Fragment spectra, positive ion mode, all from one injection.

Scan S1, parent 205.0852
+++ (>50%) | 149.0229 [C8H5O3+]
++ (10-50%) | 163.9396 87.0444 [C4H7O2+] 57.0706 [C4H9+]
+ (<10%) | 113.9637 150.0263 141.9581
What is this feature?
[M+H-H2O]+ of C12H14O4; best candidate, uncertain: Monobutyl phthalate, CCCCOC(=O)c1ccccc1C(=O)O. Confidence 0.65. Observed at 404 s.
Candidates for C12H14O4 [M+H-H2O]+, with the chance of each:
  Monobutyl phthalate, CCCCOC(=O)c1ccccc1C(=O)O (65%)
  something else (35%)

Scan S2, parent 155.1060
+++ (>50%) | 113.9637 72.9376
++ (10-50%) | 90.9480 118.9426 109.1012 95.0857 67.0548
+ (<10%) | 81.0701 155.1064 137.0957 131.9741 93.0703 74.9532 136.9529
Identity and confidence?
Likely formula C9H14O2 ([M+H]+, ion C9H15O2+). Some main peaks are unassigned, so the spectrum may be mixed. Observed at 404 s.

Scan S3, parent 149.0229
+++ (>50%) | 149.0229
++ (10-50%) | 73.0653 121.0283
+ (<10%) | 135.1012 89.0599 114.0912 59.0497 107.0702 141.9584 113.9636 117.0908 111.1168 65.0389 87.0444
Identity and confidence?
Tentative composition C8H5O3+. May be an in-source fragment. Observed at 406 s.

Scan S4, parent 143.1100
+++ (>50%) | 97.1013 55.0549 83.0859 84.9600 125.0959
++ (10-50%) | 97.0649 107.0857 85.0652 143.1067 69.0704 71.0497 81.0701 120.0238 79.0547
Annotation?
Unassigned. Observed at 407 s.

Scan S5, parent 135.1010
+++ (>50%) | 73.0653 [C4H9O+ (*CCOCC)]
++ (10-50%) | 89.0601 [C4H9O2+]
+ (<10%) | 107.0495 95.0496
Annotation?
[M+H]+ of C6H14O3, probably 2-(2-Ethoxyethoxy)ethanol, CCOCCOCCO. Class: Organooxygen compounds. Confidence 0.80. Observed at 409 s.
Candidates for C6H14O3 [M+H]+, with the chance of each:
  2-(2-Ethoxyethoxy)ethanol, CCOCCOCCO (80%)
  something else (20%)

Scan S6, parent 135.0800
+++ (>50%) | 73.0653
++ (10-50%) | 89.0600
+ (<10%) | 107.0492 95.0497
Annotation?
The ion is C9H11O+. Observed at 409 s.

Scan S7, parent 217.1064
+++ (>50%) | 69.0705 [C5H9+] 111.1170 [C8H15+] 155.0699 [C8H11O3+] 173.0805 [C8H13O4+]
++ (10-50%) | 111.0441 [C6H7O2+] 217.1060 [C10H17O5+ (precursor)] 89.0602 [C4H9O2+] 83.0495 [C5H7O+]
+ (<10%) | 176.9847 55.0549 [C4H7+] 101.0602 [C5H9O2+] 132.9951 71.0860 [C5H11+] 73.0653
Best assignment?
Likely formula C10H16O5 ([M+H]+, ion C10H17O5+). Confidence 0.88. Observed at 411 s.
Candidates, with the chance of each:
  Lactone G (AA-DEG), O=C1CCCCC(=O)OCCOCCO1 as [M+H]+ (30%)
  bis(2-hydroxyethyl) hexanedioate, O=C(CCCCC(=O)OCCO)OCCO as [M+H-H2O]+ (10%)
  6-[2-(2-hydroxyethoxy)ethoxy]-6-oxohexanoic acid, O=C(O)CCCCC(=O)OCCOCCO as [M+H-H2O]+ (3%)
  something else (57%)

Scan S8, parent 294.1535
+++ (>50%) | 157.0492 [C7H9O4+]
++ (10-50%) | 115.0389 [C5H7O3+] 129.0182 [C5H5O4+]
+ (<10%) | 158.0532 133.0493
Best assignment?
[M+NH4]+ of C12H20O7, probably Triethyl citrate, CCOC(=O)CC(O)(CC(=O)OCC)C(=O)OCC. Class: Carboxylic acids and derivatives. Confidence 0.88. Observed at 412 s.
Candidates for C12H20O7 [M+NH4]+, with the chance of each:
  Triethyl citrate, CCOC(=O)CC(O)(CC(=O)OCC)C(=O)OCC (88%)
  something else (12%)

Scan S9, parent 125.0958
+++ (>50%) | 125.0960 [C8H13O+ (precursor)] 78.9975
++ (10-50%) | 97.0078 107.9507 107.0855 [C8H11+] 89.9403 79.0548 [C6H7+] 81.0703 [C6H9+] 69.0341 [C4H5O+] 55.0550 [C4H7+] 83.0495 [C5H7O+] 97.0651 [C6H9O+] 69.0704 [C5H9+]
+ (<10%) | 97.1010 [C7H13+]
What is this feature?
The ion is C8H13O+. This scan alone may not settle the call. Confidence 0.96. Observed at 412 s.

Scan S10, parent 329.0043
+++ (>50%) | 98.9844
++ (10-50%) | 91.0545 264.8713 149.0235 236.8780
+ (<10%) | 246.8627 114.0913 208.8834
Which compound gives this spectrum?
Fragments with one fitting formula: 91.0545 C7H7+. Tentative formulas, best first: C12H10O9P+ 0.45. Observed at 412 s.

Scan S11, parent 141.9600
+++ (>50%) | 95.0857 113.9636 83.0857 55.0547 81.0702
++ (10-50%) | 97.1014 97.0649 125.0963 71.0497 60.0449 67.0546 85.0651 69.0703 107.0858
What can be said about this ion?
No confident match or formula. Observed at 414 s.

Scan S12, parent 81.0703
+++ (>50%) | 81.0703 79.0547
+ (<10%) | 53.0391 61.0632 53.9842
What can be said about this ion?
The ion is C6H9+. This scan alone may not settle the call. Observed at 414 s.

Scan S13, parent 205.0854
+++ (>50%) | 149.0229 [C8H5O3+]
++ (10-50%) | 163.9398 87.0444 [C4H7O2+]
+ (<10%) | 57.0704 [C4H9+] 113.9636 150.0263 135.9454
Best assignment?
[M+H-H2O]+ of C12H14O4; best candidate, uncertain: Monobutyl phthalate, CCCCOC(=O)c1ccccc1C(=O)O. Confidence 0.64. Observed at 414 s.
Candidates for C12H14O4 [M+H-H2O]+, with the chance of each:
  Monobutyl phthalate, CCCCOC(=O)c1ccccc1C(=O)O (64%)
  something else (36%)

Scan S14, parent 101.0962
+++ (>50%) | 55.0549 [C4H7+] 83.0495
++ (10-50%) | 59.0497 [C3H7O+] 74.0969
+ (<10%) | 74.0605 58.0658 56.0582 60.0451 84.0891 53.0391 72.9191 56.9652
Annotation?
Likely formula C6H12O ([M+H]+, ion C6H13O+). Confidence 0.72. Observed at 415 s.
Candidates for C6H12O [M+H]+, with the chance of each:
  Methyl isobutyl ketone, CC(=O)CC(C)C (46%)
  something else (54%)

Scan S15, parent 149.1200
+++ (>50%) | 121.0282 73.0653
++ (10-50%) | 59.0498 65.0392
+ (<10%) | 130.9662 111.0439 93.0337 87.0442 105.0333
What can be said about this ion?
Not annotated. Observed at 415 s.

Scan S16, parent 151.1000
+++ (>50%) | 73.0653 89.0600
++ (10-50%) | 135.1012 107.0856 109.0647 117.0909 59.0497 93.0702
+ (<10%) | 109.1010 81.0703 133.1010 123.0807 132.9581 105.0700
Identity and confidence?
Fragments with one fitting formula: 109.1010 C8H13+, 107.0856 C8H11+, 93.0702 C7H9+, 81.0703 C6H9+. Observed at 415 s.

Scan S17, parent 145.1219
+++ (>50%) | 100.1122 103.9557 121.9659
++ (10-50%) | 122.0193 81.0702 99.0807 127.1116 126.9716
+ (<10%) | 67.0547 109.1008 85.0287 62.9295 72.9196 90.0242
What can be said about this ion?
Likely formula C8H16O2 ([M+H]+, ion C8H17O2+). Some main peaks are unassigned, so the spectrum may be mixed. Observed at 416 s.

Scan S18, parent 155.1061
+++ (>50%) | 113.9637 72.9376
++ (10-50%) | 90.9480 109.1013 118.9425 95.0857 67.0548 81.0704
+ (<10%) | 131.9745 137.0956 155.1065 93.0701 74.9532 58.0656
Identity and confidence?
Likely formula C9H14O2 ([M+H]+, ion C9H15O2+). Some main peaks are unassigned, so the spectrum may be mixed. Observed at 416 s.

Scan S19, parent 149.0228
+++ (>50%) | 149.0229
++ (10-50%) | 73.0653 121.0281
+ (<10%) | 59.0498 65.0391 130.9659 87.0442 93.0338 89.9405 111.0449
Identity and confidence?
The ion is C8H5O3+. May be an in-source fragment. Observed at 416 s.

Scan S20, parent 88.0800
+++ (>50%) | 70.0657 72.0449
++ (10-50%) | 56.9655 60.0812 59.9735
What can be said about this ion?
No confident match or formula. Observed at 417 s.

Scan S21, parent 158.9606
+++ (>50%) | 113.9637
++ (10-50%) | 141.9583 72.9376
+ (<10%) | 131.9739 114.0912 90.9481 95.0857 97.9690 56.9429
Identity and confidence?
Likely inorganic or metal-containing ion. Confidence 0.80. Observed at 418 s.

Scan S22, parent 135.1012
+++ (>50%) | 73.0653 [C4H9O+ (*CCOCC)]
++ (10-50%) | 89.0601 [C4H9O2+]
+ (<10%) | 123.0539 107.0495 80.0441
What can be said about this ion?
[M+H]+ of C6H14O3, probably 2-(2-Ethoxyethoxy)ethanol, CCOCCOCCO. Class: Organooxygen compounds. Confidence 0.80. Observed at 419 s.
Candidates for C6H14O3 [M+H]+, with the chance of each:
  2-(2-Ethoxyethoxy)ethanol, CCOCCOCCO (80%)
  something else (20%)

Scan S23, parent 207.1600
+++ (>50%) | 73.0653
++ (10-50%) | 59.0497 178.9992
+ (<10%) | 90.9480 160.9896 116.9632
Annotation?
Fragments with one fitting formula: 59.0497 C3H7O+. Tentative formulas, best first: C10H23O4+ 0.30. Observed at 419 s.

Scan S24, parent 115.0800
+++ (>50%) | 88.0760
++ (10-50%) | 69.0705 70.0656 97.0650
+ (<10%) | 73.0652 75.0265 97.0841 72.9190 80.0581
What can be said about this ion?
Not annotated. Observed at 419 s.

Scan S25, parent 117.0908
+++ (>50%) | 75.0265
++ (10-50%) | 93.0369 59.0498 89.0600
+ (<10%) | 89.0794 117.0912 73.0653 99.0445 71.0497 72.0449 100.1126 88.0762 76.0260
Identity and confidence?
Likely formula C6H12O2 ([M+H]+, ion C6H13O2+). Some main peaks are unassigned, so the spectrum may be mixed. Observed at 420 s.

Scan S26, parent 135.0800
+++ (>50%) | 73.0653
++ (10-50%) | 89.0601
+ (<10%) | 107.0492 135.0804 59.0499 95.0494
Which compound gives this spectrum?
The ion is C9H11O+. Observed at 420 s.

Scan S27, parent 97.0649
+++ (>50%) | 97.0650 [C6H9O+ (precursor)]
++ (10-50%) | 78.9975 79.0546 [C6H7+]
+ (<10%) | 69.0340 [C4H5O+] 69.0704 [C5H9+] 56.9653 55.0548 [C4H7+] 95.0491 55.0185 [C3H3O+]
What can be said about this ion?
Tentative composition C6H9O+. May be an in-source fragment. Confidence 0.80. Observed at 420 s.

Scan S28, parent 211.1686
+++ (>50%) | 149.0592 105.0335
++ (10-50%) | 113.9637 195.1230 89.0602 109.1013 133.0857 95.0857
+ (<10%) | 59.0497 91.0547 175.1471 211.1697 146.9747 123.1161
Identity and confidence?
Likely formula C13H22O2 ([M+H]+, ion C13H23O2+). Some main peaks are unassigned, so the spectrum may be mixed. Observed at 421 s.

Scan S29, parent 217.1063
+++ (>50%) | 69.0705 [C5H9+] 173.0804 [C8H13O4+] 155.0699 [C8H11O3+] 111.1169 [C8H15+]
++ (10-50%) | 217.1063 [C10H17O5+ (precursor)] 111.0440 [C6H7O2+] 89.0601 [C4H9O2+] 176.9841 83.0496 [C5H7O+] 101.0601 [C5H9O2+]
+ (<10%) | 55.0549 [C4H7+] 57.0705 [C4H9+] 199.0969 [C10H15O4+] 132.9944
What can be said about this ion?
Likely formula C10H16O5 ([M+H]+, ion C10H17O5+). Confidence 0.88. Observed at 422 s.
Candidates, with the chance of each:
  Lactone G (AA-DEG), O=C1CCCCC(=O)OCCOCCO1 as [M+H]+ (30%)
  bis(2-hydroxyethyl) hexanedioate, O=C(CCCCC(=O)OCCO)OCCO as [M+H-H2O]+ (10%)
  6-[2-(2-hydroxyethoxy)ethoxy]-6-oxohexanoic acid, O=C(O)CCCCC(=O)OCCOCCO as [M+H-H2O]+ (3%)
  something else (57%)

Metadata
Listed for the study as a whole: Bacteria, Fungi
Acquired on: Q Exactive Plus
Preparation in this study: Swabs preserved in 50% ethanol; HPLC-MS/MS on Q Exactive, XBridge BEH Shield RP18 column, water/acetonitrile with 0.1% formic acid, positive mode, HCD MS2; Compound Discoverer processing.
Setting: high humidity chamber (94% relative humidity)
Material: building material coupon swab
Title: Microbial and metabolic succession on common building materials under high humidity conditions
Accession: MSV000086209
